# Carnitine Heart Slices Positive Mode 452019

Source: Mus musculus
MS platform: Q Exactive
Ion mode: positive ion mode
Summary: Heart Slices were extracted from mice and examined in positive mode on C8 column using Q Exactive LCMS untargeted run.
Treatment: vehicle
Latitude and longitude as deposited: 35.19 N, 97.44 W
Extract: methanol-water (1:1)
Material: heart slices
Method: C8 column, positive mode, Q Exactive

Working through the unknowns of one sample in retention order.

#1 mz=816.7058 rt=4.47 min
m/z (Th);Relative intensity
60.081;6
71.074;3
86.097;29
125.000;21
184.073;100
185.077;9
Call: Fragments with one fitting formula: 86.097 C5H12N+, 60.081 C3H10N+.

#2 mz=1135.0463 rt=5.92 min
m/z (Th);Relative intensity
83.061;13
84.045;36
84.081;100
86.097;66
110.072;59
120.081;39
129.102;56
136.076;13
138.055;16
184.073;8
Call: Fragments with one fitting formula: 120.081 C8H10N+, 110.072 C5H8N3+, 86.097 C5H12N+, 84.081 C5H10N+, 84.045 C4H6NO+, 83.061 C4H7N2+.

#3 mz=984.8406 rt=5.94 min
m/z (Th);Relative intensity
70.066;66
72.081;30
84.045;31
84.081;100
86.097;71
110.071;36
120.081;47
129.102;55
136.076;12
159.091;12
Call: Fragments with one fitting formula: 159.091 C10H11N2+, 120.081 C8H10N+, 110.071 C5H8N3+, 86.097 C5H12N+, 84.081 C5H10N+, 84.045 C4H6NO+, 72.081 C4H10N+, 70.066 C4H8N+.

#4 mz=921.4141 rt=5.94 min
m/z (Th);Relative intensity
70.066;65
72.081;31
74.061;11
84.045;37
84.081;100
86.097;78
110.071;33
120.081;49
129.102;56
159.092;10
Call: Fragments with one fitting formula: 159.092 C10H11N2+, 120.081 C8H10N+, 110.071 C5H8N3+, 86.097 C5H12N+, 84.081 C5H10N+, 84.045 C4H6NO+, 74.061 C3H8NO+, 72.081 C4H10N+, 70.066 C4H8N+.

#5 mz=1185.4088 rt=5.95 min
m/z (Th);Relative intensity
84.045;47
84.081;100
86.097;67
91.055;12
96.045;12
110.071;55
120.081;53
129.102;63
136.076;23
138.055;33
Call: Fragments with one fitting formula: 136.076 C8H10NO+, 120.081 C8H10N+, 110.071 C5H8N3+, 96.045 C5H6NO+, 91.055 C7H7+, 86.097 C5H12N+, 84.081 C5H10N+, 84.045 C4H6NO+.

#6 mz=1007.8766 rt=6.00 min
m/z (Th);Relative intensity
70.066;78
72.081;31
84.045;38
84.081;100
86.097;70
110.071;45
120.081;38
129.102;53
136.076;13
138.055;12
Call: Fragments with one fitting formula: 138.055 C7H8NO2+, 120.081 C8H10N+, 110.071 C5H8N3+, 86.097 C5H12N+, 84.081 C5H10N+, 84.045 C4H6NO+, 72.081 C4H10N+, 70.066 C4H8N+.

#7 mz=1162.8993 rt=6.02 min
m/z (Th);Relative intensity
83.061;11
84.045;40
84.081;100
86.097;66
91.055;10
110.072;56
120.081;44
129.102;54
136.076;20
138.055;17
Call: Fragments with one fitting formula: 120.081 C8H10N+, 110.072 C5H8N3+, 91.055 C7H7+, 86.097 C5H12N+, 84.081 C5H10N+, 84.045 C4H6NO+, 83.061 C4H7N2+.

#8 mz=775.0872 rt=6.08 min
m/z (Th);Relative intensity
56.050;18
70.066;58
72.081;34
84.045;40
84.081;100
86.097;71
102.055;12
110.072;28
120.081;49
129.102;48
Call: Fragments with one fitting formula: 120.081 C8H10N+, 110.072 C5H8N3+, 102.055 C4H8NO2+, 86.097 C5H12N+, 84.081 C5H10N+, 84.045 C4H6NO+, 72.081 C4H10N+, 70.066 C4H8N+, 56.050 C3H6N+.

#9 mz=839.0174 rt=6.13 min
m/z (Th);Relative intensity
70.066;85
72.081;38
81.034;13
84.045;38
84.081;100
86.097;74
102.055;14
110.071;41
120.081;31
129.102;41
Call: Fragments with one fitting formula: 120.081 C8H10N+, 110.071 C5H8N3+, 102.055 C4H8NO2+, 86.097 C5H12N+, 84.081 C5H10N+, 84.045 C4H6NO+, 81.034 C5H5O+, 72.081 C4H10N+, 70.066 C4H8N+.
